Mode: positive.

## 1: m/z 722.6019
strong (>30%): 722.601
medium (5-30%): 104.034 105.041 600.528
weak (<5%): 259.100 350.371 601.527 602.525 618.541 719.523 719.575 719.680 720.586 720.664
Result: Fragments with one fitting formula: 104.034 C3H6NO3+. Retention 7.1 min.

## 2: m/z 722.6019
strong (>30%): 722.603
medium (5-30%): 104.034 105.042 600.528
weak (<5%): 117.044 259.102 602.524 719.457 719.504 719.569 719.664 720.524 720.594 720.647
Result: Fragments with one fitting formula: 104.034 C3H6NO3+. Retention 6.2 min.

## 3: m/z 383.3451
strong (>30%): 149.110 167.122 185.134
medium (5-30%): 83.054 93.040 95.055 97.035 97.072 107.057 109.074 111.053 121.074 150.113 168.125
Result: Unknown. Retention 6.0 min.

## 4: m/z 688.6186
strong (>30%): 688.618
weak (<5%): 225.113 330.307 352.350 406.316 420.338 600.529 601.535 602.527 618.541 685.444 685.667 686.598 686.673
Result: Reads as inorganic or metal-containing ion. This scan alone may not settle the call. Retention 6.1 min.

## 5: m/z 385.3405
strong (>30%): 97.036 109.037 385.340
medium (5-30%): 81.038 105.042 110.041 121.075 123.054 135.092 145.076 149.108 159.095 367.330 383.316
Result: Neutral losses: H2O to 367.330. Fragments with one fitting formula: 145.076 C9H9N2+, 135.092 C8H11N2+. Retention 7.1 min.

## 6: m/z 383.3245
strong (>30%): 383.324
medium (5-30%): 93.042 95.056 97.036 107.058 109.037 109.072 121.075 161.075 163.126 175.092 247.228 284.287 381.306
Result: No confident match or formula. Retention 6.8 min.

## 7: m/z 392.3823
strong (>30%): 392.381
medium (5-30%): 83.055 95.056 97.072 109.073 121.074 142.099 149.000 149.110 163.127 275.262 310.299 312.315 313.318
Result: No annotation. Retention 6.6 min.

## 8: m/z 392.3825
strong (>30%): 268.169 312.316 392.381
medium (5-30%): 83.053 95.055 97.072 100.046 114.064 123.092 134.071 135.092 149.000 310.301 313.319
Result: Fragments with one fitting formula: 135.092 C8H11N2+, 134.071 C7H8N3+, 123.092 C7H11N2+. Retention 6.6 min.

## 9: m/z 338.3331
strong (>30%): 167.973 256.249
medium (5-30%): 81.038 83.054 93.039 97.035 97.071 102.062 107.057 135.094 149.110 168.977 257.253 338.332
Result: No confident match or formula. Retention 6.6 min.

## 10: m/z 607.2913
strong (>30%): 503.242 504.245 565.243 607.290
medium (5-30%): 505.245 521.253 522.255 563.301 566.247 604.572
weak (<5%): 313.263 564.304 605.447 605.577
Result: Neutral losses: C3H6 to 565.243, CO2 to 563.301. Retention 6.3 min.

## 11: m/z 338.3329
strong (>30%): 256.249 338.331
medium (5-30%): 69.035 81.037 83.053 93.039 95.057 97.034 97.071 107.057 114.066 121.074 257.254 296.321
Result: Neutral losses: C2H2O to 296.321. Fragments with one fitting formula: 114.066 C4H8N3O+. Retention 6.9 min.

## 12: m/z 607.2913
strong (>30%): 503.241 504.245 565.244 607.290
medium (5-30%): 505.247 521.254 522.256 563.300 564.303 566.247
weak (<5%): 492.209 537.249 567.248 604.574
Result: Neutral losses: C3H6 to 565.244, CO2 to 563.300. Retention 6.4 min.

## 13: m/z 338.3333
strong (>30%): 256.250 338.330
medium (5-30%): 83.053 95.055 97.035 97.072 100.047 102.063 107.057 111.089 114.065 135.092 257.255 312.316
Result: Fragments with one fitting formula: 135.092 C8H11N2+. Retention 6.5 min.

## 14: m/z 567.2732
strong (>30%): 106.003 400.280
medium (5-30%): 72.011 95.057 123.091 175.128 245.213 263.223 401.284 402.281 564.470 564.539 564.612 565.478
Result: Unassigned. Retention 6.5 min.

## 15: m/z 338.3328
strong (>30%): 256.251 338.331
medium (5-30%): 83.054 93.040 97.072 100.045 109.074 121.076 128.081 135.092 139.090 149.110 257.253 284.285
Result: Fragments with one fitting formula: 121.076 C7H9N2+. Retention 6.3 min.

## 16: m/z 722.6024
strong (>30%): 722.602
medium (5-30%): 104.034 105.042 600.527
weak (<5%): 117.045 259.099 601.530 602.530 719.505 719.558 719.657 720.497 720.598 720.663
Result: Fragments with one fitting formula: 117.045 C7H5N2+, 104.034 C3H6NO3+. Retention 6.3 min.

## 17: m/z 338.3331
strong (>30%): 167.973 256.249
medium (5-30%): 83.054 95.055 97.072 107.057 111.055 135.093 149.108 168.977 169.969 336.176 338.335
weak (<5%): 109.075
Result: Fragments with one fitting formula: 111.055 C5H7N2O+. Retention 6.7 min.

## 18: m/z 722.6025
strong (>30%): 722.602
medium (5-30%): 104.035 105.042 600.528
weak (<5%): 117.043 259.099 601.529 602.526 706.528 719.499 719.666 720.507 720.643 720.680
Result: Fragments with one fitting formula: 104.035 C3H6NO3+. Retention 6.5 min.

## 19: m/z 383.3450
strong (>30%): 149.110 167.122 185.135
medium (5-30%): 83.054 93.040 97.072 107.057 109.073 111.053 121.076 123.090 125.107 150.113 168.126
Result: Fragments with one fitting formula: 125.107 C7H13N2+, 121.076 C7H9N2+. Retention 6.1 min.

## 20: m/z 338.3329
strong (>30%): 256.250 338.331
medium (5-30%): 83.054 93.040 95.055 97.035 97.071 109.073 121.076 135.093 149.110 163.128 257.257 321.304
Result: Fragments with one fitting formula: 121.076 C7H9N2+. Retention 6.3 min.

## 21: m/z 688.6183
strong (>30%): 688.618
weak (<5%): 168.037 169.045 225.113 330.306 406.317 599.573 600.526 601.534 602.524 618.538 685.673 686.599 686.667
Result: Reads as inorganic or metal-containing ion. This scan alone may not settle the call. Retention 6.1 min.

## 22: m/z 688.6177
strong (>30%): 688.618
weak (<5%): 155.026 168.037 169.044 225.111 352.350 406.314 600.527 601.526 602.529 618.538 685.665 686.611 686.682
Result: Reads as inorganic or metal-containing ion. This scan alone may not settle the call. Retention 6.0 min.

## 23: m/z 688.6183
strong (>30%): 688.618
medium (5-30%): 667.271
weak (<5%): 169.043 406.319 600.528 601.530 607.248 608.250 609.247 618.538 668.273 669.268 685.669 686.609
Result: Reads as inorganic or metal-containing ion. This scan alone may not settle the call. Retention 6.7 min.

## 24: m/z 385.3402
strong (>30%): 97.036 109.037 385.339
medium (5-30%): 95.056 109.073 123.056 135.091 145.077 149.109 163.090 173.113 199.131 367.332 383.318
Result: Fragments with one fitting formula: 135.091 C8H11N2+, 123.056 C6H7N2O+. Retention 7.0 min.

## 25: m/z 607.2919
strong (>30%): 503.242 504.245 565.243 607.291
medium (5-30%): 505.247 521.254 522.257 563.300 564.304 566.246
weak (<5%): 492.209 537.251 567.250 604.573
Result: Neutral losses: C3H6 to 565.243, CO2 to 563.300. Retention 6.4 min.

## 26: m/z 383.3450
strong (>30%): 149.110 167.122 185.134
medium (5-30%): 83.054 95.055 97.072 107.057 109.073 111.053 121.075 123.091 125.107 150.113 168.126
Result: Fragments with one fitting formula: 125.107 C7H13N2+, 123.091 C7H11N2+. Retention 6.1 min.

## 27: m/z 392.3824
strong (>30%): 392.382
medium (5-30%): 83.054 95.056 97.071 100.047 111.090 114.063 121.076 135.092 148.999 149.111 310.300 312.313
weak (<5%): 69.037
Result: Fragments with one fitting formula: 135.092 C8H11N2+, 121.076 C7H9N2+. Retention 6.5 min.

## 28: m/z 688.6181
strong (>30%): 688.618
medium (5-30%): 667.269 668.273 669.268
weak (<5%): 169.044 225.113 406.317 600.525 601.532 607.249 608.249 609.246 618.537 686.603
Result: Reads as inorganic or metal-containing ion. This scan alone may not settle the call. Retention 6.6 min.

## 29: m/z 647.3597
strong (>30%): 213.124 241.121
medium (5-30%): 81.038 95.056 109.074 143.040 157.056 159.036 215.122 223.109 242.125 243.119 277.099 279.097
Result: No confident match or formula. Retention 6.1 min.

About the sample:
Organism or sample type: Moorena bouillonii
MS platform: impact HD
Study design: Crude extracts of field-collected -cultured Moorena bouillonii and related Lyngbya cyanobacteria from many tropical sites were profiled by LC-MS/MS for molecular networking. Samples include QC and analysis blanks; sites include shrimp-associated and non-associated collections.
Sample: shrimp association: nonshrimp; extract: dichloromethane-methanol (2:1); material: cyanobacterial biomass; latitude and longitude as deposited: 13.45 N, 144.66 E; setting: Guam
Dataset: Moorena bouillonii extracts
